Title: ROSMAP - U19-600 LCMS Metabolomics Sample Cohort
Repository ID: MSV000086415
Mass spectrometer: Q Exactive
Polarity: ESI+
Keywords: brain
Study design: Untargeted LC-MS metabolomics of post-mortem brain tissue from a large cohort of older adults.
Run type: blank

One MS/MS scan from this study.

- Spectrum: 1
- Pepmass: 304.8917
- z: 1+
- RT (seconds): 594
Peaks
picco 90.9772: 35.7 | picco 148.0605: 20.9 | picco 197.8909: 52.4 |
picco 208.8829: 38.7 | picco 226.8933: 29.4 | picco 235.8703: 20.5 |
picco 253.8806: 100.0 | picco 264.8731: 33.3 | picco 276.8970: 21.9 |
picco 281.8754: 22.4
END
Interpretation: Likely inorganic or metal-containing ion.
